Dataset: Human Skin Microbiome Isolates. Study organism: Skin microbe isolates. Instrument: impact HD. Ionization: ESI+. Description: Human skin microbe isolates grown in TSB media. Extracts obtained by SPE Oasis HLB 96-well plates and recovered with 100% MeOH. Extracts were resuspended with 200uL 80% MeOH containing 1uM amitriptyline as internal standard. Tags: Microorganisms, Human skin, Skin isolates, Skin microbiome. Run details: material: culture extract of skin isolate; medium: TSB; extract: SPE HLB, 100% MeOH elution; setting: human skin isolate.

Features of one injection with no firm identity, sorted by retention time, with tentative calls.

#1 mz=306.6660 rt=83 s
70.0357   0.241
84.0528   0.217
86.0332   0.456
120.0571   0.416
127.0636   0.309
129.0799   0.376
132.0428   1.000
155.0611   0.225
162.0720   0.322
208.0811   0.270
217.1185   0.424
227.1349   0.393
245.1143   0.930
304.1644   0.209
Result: No confident match or formula.

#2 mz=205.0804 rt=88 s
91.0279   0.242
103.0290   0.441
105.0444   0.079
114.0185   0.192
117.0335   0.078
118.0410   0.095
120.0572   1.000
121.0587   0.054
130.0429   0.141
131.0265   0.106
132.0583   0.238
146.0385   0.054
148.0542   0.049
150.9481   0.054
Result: Small ions: 114.0185 C4H4NO3+, 105.0444 C6H5N2+.

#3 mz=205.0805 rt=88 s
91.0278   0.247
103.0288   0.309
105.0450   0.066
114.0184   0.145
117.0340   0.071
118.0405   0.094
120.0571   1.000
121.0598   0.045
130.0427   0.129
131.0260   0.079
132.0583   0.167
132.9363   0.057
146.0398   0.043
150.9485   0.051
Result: Small ions: 114.0184 C4H4NO3+, 105.0450 C6H5N2+.

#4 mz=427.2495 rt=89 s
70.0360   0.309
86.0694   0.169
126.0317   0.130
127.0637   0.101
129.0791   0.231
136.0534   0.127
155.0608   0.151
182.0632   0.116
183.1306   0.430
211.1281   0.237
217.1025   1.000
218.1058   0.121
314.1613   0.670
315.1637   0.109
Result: Small ions: 155.0608 C10H7N2+.

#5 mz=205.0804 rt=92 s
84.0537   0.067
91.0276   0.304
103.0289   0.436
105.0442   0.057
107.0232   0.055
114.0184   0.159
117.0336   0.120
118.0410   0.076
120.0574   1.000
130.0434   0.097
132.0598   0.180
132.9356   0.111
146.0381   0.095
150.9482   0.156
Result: Small ions: 114.0184 C4H4NO3+, 105.0442 C6H5N2+.

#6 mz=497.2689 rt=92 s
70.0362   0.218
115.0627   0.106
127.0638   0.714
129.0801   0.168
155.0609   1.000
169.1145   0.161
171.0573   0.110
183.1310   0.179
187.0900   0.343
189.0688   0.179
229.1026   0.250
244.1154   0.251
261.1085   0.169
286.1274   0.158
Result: Small ions: 155.0609 C10H7N2+.

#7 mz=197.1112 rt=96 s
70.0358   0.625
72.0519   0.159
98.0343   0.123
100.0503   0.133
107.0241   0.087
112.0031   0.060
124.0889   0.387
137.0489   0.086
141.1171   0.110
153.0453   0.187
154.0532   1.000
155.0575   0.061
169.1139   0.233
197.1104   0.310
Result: Small ions: 100.0503 C3H6N3O+.

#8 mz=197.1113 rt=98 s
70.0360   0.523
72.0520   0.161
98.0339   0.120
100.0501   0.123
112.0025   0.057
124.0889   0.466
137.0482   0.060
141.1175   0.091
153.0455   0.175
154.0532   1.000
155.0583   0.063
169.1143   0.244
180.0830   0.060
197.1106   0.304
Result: Small ions: 100.0501 C3H6N3O+.

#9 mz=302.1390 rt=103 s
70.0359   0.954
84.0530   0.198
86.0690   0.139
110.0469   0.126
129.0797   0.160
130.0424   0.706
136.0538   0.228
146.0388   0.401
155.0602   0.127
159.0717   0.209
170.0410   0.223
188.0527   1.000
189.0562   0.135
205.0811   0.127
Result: Unassigned.

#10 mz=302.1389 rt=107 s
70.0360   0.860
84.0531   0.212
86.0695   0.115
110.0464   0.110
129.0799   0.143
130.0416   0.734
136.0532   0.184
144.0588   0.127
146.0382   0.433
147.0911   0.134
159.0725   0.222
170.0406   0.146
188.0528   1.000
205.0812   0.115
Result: Unassigned.

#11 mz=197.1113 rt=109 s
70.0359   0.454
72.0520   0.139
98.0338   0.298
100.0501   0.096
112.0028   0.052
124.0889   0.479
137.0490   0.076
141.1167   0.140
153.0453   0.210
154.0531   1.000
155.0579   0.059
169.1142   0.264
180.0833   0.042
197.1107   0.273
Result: Small ions: 100.0501 C3H6N3O+.

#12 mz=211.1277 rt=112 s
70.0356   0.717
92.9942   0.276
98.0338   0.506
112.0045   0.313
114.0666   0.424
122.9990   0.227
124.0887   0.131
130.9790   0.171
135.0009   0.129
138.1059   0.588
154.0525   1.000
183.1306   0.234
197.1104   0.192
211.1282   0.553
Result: Small ions: 114.0666 C4H8N3O+.

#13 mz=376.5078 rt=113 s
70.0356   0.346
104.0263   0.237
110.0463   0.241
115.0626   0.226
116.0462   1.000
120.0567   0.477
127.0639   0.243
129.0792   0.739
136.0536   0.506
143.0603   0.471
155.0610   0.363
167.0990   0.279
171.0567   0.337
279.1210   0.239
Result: Reads as inorganic or metal-containing ion. This scan alone may not settle the call.

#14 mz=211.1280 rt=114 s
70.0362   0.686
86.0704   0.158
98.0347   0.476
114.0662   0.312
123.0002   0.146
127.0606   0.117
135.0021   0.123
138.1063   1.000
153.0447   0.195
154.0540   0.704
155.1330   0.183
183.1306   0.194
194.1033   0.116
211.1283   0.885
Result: Small ions: 114.0662 C4H8N3O+, 98.0347 C3H4N3O+.

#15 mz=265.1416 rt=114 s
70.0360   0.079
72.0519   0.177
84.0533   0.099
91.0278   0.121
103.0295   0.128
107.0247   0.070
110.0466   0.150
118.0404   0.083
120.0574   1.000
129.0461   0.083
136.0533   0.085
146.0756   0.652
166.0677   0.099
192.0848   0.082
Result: Small ions: 118.0404 C6H4N3+.

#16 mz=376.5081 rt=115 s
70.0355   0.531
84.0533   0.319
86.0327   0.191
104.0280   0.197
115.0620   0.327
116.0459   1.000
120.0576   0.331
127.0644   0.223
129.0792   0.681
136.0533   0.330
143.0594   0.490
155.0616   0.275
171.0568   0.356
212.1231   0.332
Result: Reads as inorganic or metal-containing ion. This scan alone may not settle the call.

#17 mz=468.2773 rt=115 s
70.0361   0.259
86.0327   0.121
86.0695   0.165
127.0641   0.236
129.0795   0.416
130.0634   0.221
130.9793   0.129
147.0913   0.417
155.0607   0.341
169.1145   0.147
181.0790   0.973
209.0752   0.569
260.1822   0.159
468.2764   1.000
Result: Small ions: 155.0607 C10H7N2+, 147.0913 C9H11N2+.

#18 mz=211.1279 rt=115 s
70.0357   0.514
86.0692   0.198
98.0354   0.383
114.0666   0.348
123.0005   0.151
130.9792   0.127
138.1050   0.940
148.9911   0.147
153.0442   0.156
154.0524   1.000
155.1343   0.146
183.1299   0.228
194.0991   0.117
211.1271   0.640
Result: Small ions: 114.0666 C4H8N3O+.

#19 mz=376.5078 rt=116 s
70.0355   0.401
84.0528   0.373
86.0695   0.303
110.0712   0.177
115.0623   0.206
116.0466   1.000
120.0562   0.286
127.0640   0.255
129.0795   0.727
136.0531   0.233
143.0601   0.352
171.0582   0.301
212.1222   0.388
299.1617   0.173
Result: Reads as inorganic or metal-containing ion. This scan alone may not settle the call.

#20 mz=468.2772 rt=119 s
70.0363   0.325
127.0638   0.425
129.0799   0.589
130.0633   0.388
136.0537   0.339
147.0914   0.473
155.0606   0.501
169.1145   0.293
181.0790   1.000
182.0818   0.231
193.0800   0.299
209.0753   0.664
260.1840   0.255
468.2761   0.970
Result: Small ions: 155.0606 C10H7N2+, 147.0914 C9H11N2+.

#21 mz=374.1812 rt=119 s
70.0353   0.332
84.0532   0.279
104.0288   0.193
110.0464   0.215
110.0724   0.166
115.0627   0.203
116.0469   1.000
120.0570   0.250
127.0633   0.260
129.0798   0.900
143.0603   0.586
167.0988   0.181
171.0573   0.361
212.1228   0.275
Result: Small ions: 143.0603 C9H7N2+.

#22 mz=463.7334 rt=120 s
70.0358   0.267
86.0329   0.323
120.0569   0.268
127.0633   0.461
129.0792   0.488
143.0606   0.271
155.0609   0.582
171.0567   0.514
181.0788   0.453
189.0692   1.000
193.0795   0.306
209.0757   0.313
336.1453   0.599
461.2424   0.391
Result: Small ions: 155.0609 C10H7N2+, 143.0606 C9H7N2+.

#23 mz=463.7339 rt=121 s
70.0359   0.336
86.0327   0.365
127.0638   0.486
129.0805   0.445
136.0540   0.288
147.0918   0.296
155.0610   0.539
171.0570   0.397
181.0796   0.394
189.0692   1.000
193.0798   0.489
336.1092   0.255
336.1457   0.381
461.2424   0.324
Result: Small ions: 147.0918 C9H11N2+.

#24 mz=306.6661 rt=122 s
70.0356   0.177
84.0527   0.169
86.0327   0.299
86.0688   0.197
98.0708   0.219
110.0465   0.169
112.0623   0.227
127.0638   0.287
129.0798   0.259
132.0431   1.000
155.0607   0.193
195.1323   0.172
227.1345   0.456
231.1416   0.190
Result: Small ions: 98.0708 C4H8N3+.

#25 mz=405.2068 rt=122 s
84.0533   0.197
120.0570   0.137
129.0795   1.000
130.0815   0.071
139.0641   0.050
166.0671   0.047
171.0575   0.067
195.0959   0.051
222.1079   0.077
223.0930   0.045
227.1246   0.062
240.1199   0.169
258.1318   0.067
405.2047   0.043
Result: Reads as magnesium adduct ion (MgC14H34N2O8Na+).

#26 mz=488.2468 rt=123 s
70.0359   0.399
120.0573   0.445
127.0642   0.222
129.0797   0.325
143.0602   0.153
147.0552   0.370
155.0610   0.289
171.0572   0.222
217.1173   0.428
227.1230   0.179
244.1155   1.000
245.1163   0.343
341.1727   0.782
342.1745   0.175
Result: Small ions: 143.0602 C9H7N2+.

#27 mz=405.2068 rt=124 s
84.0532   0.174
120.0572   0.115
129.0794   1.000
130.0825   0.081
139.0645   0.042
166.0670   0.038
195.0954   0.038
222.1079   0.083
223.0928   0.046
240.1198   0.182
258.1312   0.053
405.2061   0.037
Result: Reads as magnesium adduct ion (MgC14H34N2O8Na+).

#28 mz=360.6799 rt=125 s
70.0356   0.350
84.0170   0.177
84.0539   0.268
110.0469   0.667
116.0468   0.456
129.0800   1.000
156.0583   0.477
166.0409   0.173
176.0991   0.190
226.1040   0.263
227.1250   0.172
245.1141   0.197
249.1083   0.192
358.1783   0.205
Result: Unknown.

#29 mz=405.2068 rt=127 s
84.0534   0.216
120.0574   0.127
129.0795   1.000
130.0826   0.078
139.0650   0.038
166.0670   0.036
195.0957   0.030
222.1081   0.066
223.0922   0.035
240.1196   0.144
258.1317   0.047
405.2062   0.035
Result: Reads as magnesium adduct ion (MgC14H34N2O8Na+).
